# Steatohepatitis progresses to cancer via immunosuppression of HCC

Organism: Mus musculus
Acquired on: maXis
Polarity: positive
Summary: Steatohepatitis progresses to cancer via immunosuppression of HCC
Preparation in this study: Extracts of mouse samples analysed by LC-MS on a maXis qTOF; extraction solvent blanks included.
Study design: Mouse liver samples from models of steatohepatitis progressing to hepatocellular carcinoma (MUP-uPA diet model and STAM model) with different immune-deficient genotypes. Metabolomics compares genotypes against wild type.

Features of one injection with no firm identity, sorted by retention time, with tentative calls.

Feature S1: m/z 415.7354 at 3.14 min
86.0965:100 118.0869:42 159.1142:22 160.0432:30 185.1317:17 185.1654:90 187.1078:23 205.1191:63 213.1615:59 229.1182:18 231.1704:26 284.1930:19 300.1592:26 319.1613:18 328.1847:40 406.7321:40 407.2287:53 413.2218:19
By mass alone: 118.0869 C5H12NO2+, 86.0965 C5H12N+. No confident formula. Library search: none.

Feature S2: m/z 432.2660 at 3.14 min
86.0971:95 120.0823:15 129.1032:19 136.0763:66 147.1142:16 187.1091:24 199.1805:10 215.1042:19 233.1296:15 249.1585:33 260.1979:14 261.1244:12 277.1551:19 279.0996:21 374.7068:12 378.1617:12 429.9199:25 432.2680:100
By mass alone: 86.0971 C5H12N+. Ranked ion formulas (unconfirmed): C27H34N3O2+ (score 0.11, explains 87%). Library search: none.

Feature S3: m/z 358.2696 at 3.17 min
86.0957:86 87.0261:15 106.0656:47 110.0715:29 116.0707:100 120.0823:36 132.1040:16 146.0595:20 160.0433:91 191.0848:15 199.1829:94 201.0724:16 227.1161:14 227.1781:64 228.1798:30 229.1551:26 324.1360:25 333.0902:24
Ion C18H36N3O4+, likely [M+H]+ of C18H35N3O4; structure open. This scan alone may not settle the call. Confidence 0.93.
Annotated peaks: 86.0957 C5H12N+; 106.0656 C7H8N+; 110.0715 C5H8N3+; 116.0707 C5H10NO2+; 120.0823 C8H10N+; 146.0595 C9H8NO+; 191.0848 C15H11+; 227.1781 C17H23+; 229.1551 C11H21N2O3+

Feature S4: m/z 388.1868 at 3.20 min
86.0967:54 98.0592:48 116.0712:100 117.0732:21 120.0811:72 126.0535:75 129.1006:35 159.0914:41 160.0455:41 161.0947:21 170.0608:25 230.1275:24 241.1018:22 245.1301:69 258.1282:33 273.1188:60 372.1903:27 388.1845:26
Tentative composition C20H26N3O5+. Confidence 0.59.
Structure candidates for C20H25N3O5 [M+H]+, most likely first: O=C1CCN(C(=O)NC(Cc2ccccc2)C(=O)N2CCCC2C(=O)O)CC1 14%; other 86%
Annotated peaks: 86.0967 C5H12N+; 98.0592 C5H8NO+; 116.0712 C5H10NO2+; 120.0811 C8H10N+; 126.0535 C6H8NO2+; 129.1006 C6H13N2O+; 159.0914 C10H11N2+; 170.0608 C11H8NO+; 230.1275 C13H16N3O+; 241.1018 C19H13+; 258.1282 C19H16N+; 388.1845 precursor

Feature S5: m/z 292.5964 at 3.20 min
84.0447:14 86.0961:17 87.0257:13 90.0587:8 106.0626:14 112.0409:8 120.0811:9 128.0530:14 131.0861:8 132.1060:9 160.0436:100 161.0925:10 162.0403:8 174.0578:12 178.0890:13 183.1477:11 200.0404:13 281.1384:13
By mass alone: 86.0961 C5H12N+, 84.0447 C4H6NO+. No confident formula. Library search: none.

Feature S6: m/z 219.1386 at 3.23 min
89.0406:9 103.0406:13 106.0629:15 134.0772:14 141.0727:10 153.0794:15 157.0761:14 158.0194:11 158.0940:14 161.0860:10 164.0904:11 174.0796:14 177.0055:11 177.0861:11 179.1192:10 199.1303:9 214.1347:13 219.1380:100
Ion formula C14H19O2+; adduct and structure open. This scan alone may not settle the call. Much of the strong signal is not assigned to this ion.

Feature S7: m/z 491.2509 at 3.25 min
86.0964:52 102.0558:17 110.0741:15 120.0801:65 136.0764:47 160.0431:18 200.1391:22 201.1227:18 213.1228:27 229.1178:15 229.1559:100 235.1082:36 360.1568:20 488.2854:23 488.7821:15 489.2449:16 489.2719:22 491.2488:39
Ion C24H35N4O7+, likely [M+H]+ of C24H34N4O7; structure open. This scan alone may not settle the call. Confidence 0.81.
Structure candidates for C24H34N4O7 [M+H]+, most likely first: CCC(C)C(NC(=O)C1CCCN1C(=O)C(Cc1ccccc1)NC(=O)C(N)CC(=O)O)C(=O)O (in silico) 12%; CC(C)CC(NC(=O)C1CCCN1C(=O)C(Cc1ccccc1)NC(=O)C(N)CC(=O)O)C(=O)O (in silico) 5%; other 83%
Annotated peaks: 86.0964 C5H12N+; 102.0558 C4H8NO2+; 120.0801 C8H10N+; 136.0764 C8H10NO+; 200.1391 C9H18N3O2+; 201.1227 C9H17N2O3+; 213.1228 C10H17N2O3+; 229.1178 C10H17N2O4+; 229.1559 C11H21N2O3+; 235.1082 C12H15N2O3+; 491.2488 precursor

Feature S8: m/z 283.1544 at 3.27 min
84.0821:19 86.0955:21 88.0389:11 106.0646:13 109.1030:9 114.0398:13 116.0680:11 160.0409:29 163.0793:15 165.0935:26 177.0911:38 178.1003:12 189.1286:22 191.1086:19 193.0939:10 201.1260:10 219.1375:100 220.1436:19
Mass differences fit CH2O2 + H2O to 219.1375. By mass alone: 88.0389 C3H6NO2+, 86.0955 C5H12N+, 84.0821 C5H10N+. No confident formula. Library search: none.

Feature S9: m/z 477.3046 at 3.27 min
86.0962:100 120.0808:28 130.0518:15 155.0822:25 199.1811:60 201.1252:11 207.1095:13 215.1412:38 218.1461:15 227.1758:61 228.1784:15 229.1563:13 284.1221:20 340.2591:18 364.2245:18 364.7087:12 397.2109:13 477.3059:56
Ion C23H42N4NaO5+, likely [M+Na]+ of C23H42N4O5; structure open. Another ion of the same compound would help confirm this. Confidence 0.80.
Annotated peaks: 86.0962 C5H12N+; 120.0808 C8H10N+; 199.1811 C11H23N2O+; 477.3059 precursor

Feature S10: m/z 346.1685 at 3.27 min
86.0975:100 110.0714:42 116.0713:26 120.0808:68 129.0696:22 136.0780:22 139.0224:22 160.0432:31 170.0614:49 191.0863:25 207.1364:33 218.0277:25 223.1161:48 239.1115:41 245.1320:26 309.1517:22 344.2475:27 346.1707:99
By mass alone: 116.0713 C5H10NO2+, 86.0975 C5H12N+. No confident formula. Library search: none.

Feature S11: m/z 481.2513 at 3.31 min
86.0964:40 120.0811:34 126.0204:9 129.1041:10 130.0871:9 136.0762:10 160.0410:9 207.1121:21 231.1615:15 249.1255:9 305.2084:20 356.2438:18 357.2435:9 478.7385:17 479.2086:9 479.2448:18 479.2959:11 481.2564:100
By mass alone: 120.0811 C8H10N+, 86.0964 C5H12N+. No confident formula. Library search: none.

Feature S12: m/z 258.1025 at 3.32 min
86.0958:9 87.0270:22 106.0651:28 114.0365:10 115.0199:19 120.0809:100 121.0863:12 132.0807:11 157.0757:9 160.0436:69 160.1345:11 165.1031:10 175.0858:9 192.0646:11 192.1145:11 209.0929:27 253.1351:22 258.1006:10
By mass alone: 160.1345 C8H18NO2+, 120.0809 C8H10N+, 86.0958 C5H12N+. No confident formula. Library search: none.

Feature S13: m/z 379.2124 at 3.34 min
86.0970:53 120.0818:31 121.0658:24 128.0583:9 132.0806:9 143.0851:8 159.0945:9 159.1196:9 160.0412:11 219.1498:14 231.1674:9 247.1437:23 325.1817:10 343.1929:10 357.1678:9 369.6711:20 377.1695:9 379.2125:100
Mass differences fit 2 H2O to 343.1929, 3 H2O to 325.1817. By mass alone: 86.0970 C5H12N+. No confident formula. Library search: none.

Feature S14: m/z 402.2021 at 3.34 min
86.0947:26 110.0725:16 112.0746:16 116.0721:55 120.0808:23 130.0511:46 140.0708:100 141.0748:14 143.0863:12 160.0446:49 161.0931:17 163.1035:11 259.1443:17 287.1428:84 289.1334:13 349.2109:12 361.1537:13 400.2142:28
Ion C21H28N3O5+, likely [M+H]+ of C21H27N3O5; structure open. This scan alone may not settle the call. Confidence 0.77.
Annotated peaks: 86.0947 C5H12N+; 112.0746 C6H10NO+; 116.0721 C5H10NO2+; 120.0808 C8H10N+; 130.0511 C5H8NO3+; 140.0708 C7H10NO2+; 143.0863 C11H11+; 161.0931 C6H13N2O3+; 259.1443 C15H19N2O2+; 289.1334 C19H17N2O+

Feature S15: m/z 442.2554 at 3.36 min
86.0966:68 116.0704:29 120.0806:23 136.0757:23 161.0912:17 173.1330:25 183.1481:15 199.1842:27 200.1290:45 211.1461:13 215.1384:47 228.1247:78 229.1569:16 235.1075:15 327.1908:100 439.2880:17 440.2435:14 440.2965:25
Tentatively COC(=O)CCC(=O)NC(CC(C)C)C(=O)NC(C(=O)N1CCCC1C(=O)O)C(C)C or a related isomer (C21H35N3O7, [M+H]+). Class: Carboxylic acids and derivatives. Confidence 0.51.
Structure candidates for C21H35N3O7 [M+H]+, most likely first: COC(=O)CCC(=O)NC(CC(C)C)C(=O)NC(C(=O)N1CCCC1C(=O)O)C(C)C 11%; CC(C)CC(NC(=O)CCCC(=O)O)C(=O)NC(C(=O)N1CCCC1C(=O)O)C(C)C (in silico) 3%; other 86%
Annotated peaks: 86.0966 C5H12N+; 116.0704 C5H10NO2+; 120.0806 C8H10N+; 136.0757 C8H10NO+; 161.0912 C6H13N2O3+; 173.1330 C13H17+; 183.1481 C10H19N2O+; 200.1290 C10H18NO3+; 215.1384 C10H19N2O3+; 228.1247 C11H18NO4+; 235.1075 C12H15N2O3+; 327.1908 C16H27N2O5+

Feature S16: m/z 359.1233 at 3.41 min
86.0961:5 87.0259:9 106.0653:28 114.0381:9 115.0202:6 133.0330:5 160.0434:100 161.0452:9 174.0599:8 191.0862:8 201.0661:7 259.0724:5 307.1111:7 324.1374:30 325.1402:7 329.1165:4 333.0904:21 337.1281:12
By mass alone: 106.0653 C7H8N+, 86.0961 C5H12N+. No confident formula. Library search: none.

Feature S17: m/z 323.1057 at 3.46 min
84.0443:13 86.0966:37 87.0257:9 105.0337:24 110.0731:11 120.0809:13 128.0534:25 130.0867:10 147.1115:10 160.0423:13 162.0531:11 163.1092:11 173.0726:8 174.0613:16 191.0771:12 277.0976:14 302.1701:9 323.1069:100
Ion C15H19N2O4S+, likely [M+H]+ of C15H18N2O4S; structure open. This scan alone may not settle the call. Confidence 0.85.
Structure candidates for C15H18N2O4S [M+H]+, most likely first: CC1(C)SC(CNC(=O)C(=O)c2ccccc2)NC1C(=O)O (in silico) 10%; other 90%
Annotated peaks: 84.0443 C4H6NO+; 86.0966 C5H12N+; 87.0257 C4H7S+; 105.0337 C7H5O+; 120.0809 C8H10N+; 128.0534 C6H10NS+; 130.0867 C6H12NO2+; 160.0423 C6H10NO2S+; 162.0531 C9H8NO2+; 277.0976 C14H17N2O2S+; 323.1069 precursor

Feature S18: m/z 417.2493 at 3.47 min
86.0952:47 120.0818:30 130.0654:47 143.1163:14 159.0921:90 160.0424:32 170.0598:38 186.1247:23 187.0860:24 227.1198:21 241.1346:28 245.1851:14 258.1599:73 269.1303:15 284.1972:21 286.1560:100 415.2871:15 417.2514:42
Tentatively CCC(C)C(NC(=O)C(NC(=O)C(N)Cc1c[nH]c2ccccc12)C(C)C)C(=O)O or a related isomer (C22H32N4O4, [M+H]+). Confidence 0.51.
Structure candidates for C22H32N4O4 [M+H]+, most likely first: CC(C)CC(NC(=O)C(NC(=O)C(N)Cc1c[nH]c2ccccc12)C(C)C)C(=O)O 14%; CCC(C)C(NC(=O)C(NC(=O)C(N)Cc1c[nH]c2ccccc12)C(C)C)C(=O)O 10%; other 76%
Annotated peaks: 86.0952 C5H12N+; 120.0818 C8H10N+; 130.0654 C9H8N+; 143.1163 C7H15N2O+; 159.0921 C10H11N2+; 170.0598 C11H8NO+; 187.0860 C11H11N2O+; 227.1198 C14H15N2O+; 241.1346 C15H17N2O+; 245.1851 C12H25N2O3+; 258.1599 C15H20N3O+; 284.1972 C14H26N3O3+; 417.2514 precursor

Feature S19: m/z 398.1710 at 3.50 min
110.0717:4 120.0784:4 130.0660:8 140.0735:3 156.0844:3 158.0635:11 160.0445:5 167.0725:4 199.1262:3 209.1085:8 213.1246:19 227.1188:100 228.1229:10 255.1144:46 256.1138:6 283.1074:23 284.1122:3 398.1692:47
Ion C21H24N3O5+, likely [M+H]+ of C21H23N3O5; structure open. Confidence 0.82.
Structure candidates for C21H23N3O5 [M+H]+, most likely first: O=C(Cc1c[nH]c2ccccc12)C(=O)N1CCCC1C(=O)N1CCCC1C(=O)O (in silico) 21%; other 79%
Annotated peaks: 130.0660 C9H8N+; 209.1085 C14H13N2+; 213.1246 C10H17N2O3+; 227.1188 C14H15N2O+; 256.1138 C19H14N+; 283.1074 C16H15N2O3+; 398.1692 precursor

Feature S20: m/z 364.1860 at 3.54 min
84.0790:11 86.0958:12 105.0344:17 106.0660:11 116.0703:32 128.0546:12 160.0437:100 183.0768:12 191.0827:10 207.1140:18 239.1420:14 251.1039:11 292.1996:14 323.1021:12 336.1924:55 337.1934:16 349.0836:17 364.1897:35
Tentative composition C18H26N3O5+. This scan alone may not settle the call. Confidence 0.89.
Annotated peaks: 84.0790 C5H10N+; 86.0958 C5H12N+; 105.0344 C7H5O+; 106.0660 C7H8N+; 116.0703 C5H10NO2+; 183.0768 C8H11N2O3+; 191.0827 C10H11N2O2+; 207.1140 C11H15N2O2+; 239.1420 C17H19O+; 292.1996 C16H26N3O2+; 336.1924 C17H26N3O4+; 364.1897 precursor

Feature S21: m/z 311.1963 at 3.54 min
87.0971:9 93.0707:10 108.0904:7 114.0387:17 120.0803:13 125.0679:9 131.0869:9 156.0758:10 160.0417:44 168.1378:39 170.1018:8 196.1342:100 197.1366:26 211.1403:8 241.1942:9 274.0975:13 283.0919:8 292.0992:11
Ion C16H27N2O4+, likely [M+H]+ of C16H26N2O4; structure open. This scan alone may not settle the call. Confidence 0.76.
Annotated peaks: 93.0707 C7H9+; 120.0803 C8H10N+; 131.0869 C10H11+; 168.1378 C10H18NO+; 196.1342 C11H18NO2+

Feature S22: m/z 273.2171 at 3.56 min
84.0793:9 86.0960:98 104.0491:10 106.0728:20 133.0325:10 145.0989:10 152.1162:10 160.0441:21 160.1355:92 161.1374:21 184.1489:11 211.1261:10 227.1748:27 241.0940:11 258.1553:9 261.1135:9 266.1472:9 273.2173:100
Tentative composition C14H29N2O3+. This scan alone may not settle the call.

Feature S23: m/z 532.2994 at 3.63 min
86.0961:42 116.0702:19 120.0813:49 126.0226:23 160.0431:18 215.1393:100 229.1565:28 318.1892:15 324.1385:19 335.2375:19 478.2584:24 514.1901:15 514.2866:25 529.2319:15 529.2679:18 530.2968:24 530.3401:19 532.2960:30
Tentative composition C26H46NO8S+. This scan alone may not settle the call. Confidence 0.74.
Annotated peaks: 86.0961 C5H12N+; 116.0702 C5H10NO2+; 120.0813 C8H10N+; 126.0226 C2H8NO3S+; 160.0431 C6H10NO2S+; 229.1565 C16H21O+; 318.1892 C15H28NO6+; 514.2866 C26H44NO7S+; 532.2960 precursor

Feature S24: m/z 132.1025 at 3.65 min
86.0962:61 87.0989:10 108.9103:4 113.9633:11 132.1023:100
Tentatively Leucine, CC(C)CC(N)C(=O)O or a related isomer (C6H13NO2, [M+H]+). Confidence 0.61.
Structure candidates for C6H13NO2 [M+H]+, most likely first: Leucine, CC(C)CC(N)C(=O)O 61%; Isoleucine, CCC(C)C(N)C(=O)O 7%; other 32%
Annotated peaks: 86.0962 C5H12N+; 132.1023 precursor

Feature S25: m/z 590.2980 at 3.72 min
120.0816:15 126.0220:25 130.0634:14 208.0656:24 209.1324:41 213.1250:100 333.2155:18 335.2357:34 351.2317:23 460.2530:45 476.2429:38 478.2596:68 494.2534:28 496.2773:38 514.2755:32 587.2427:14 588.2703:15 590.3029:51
Ion C29H44N5O6S+, likely [M+H]+ of C29H43N5O6S; structure open. This scan alone may not settle the call. Confidence 0.82.
Structure candidates for C29H43N5O6S [M+H]+, most likely first: CSCCC(NC(=O)C(N)C(C)C)C(=O)NC(Cc1ccccc1)C(=O)N1CCCC1C(=O)N1CCCC1C(=O)O (in silico) 16%; other 84%
Annotated peaks: 120.0816 C8H10N+; 126.0220 C2H8NO3S+; 130.0634 C9H8N+; 514.2755 C28H40N3O4S+; 590.3029 precursor
